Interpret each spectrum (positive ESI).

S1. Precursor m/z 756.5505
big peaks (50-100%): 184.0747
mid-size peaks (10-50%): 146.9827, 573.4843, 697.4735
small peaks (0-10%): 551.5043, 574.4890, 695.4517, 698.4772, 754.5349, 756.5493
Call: Ion C42H79NO8P+, likely [M+H]+ of C42H78NO8P; structure open. Class: Glycerophospholipids. Estimated probability 0.87. It comes off at 6.2 min.
Fragment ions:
- 756.5493 = C42H79NO8P+ (precursor)
- 551.5043 = C35H67O4+
- 184.0747 = C5H15NO4P+

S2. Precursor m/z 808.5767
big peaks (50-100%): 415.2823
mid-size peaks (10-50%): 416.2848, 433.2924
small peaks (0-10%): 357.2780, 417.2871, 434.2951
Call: Best ion formula, uncertain: C48H80NaO8+. The selected precursor is its M+1 isotope peak. Estimated probability 0.87. It comes off at 3.2 min.

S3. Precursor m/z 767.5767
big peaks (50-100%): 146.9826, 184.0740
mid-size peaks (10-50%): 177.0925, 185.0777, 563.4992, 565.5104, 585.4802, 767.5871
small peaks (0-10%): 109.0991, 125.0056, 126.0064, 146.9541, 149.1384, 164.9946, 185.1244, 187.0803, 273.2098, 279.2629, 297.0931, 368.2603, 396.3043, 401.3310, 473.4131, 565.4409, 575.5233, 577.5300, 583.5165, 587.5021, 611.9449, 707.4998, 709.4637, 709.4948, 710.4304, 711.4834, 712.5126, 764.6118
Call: The ion is C44H81NO7P+. Class: Glycerophospholipids. The selected precursor is its M+1 isotope peak. Estimated probability 0.91. It comes off at 6.4 min.

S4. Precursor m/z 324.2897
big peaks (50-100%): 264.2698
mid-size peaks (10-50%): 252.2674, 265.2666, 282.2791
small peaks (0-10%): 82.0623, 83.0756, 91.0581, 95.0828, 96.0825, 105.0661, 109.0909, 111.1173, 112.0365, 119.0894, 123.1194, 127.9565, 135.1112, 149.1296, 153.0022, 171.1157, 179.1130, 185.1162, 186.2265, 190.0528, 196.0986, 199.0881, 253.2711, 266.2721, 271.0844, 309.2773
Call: The ion is C20H38NO2+. Estimated probability 0.98. It comes off at 5.1 min.
Fragment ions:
- 282.2791 = C18H36NO+ loss of C2H2O
- 264.2698 = C18H34N+ loss of C2H4O2
- 111.1173 = C8H15+

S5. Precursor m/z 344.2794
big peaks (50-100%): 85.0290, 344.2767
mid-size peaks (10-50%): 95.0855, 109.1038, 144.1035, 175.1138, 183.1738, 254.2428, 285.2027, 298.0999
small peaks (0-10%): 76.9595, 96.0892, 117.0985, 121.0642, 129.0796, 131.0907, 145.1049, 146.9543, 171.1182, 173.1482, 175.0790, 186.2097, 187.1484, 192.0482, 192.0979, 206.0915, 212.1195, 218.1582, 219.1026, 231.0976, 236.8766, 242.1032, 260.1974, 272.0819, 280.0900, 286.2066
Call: By mass alone: 95.0855 C7H11+, 85.0290 C4H5O2+. It comes off at 3.0 min.

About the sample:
Organism or sample type: Mus musculus
Instrument: impact
Material: feces
Genotype: ApoE knockout
Title: ApoE-Knockout Mice Hypoxia Antibiotics
MassIVE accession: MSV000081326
